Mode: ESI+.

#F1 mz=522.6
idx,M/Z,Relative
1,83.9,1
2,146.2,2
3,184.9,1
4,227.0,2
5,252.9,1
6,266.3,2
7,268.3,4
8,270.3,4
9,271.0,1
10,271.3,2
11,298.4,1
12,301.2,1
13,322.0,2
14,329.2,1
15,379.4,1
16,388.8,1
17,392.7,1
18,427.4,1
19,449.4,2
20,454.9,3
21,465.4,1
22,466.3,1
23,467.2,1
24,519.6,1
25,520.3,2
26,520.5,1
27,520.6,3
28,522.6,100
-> Tentative composition C36H76N+. RT = 12.4 min

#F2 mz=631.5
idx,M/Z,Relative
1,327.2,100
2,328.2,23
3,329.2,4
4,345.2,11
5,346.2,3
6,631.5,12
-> Tentative composition C40H64NaO4+. Estimated probability 0.72. RT = 8.2 min

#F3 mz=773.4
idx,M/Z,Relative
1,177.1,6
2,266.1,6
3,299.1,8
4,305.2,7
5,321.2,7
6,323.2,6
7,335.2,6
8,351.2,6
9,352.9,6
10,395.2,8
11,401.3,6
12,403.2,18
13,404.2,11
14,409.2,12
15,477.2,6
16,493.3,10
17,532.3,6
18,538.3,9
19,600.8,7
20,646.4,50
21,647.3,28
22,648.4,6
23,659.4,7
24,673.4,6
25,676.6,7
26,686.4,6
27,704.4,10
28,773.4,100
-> Tentative composition C42H62N4NaO8+. This scan alone may not settle the call. Estimated probability 0.72. RT = 7.1 min.
Ranked candidates for C42H62N4O8 [M+Na]+: C#CCCCC1OC(=O)C(C(C)CC)N(C)C(=O)C2CCCN2C(=O)C(Cc2ccccc2)OC(=O)C(C(C)CC)N(C)C(=O)C(C(C)C)NC(=O)C1C (in silico) (14%); other (86%)

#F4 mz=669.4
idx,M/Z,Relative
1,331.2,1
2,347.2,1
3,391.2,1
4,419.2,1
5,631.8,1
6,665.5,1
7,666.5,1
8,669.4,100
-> Tentative composition C34H62NaO11+. Estimated probability 0.52. RT = 5.7 min.
Ranked candidates for C34H62O11 [M+Na]+: CC(C)(C)c1ccc(OCCOCCOCCOCCOCCOCCOCCOCCOCCOCCO)c(C(C)(C)C)c1 (42%); other (58%)

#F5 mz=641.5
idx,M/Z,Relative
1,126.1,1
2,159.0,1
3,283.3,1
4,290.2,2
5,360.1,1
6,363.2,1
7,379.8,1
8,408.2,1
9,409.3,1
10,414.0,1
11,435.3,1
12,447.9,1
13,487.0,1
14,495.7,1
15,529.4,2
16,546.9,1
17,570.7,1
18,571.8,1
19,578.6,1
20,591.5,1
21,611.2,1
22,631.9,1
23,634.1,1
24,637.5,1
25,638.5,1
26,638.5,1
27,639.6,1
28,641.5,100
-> Tentative composition C40H65O6+. This scan alone may not settle the call. RT = 12.0 min

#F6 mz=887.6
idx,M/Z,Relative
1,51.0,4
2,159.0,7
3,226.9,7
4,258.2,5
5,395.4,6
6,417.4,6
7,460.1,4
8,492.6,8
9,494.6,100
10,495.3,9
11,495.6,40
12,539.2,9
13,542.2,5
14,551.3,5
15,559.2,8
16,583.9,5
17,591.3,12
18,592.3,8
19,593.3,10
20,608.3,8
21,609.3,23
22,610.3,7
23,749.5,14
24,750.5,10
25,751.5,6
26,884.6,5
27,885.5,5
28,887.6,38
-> Tentative composition C55H75N4O6+. RT = 11.6 min

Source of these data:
Organism or sample type: Cyanobacteria
Mass spectrometer: maXis
Method: maXis instrument
Title: Cyanobacterial collection Plate31
Repository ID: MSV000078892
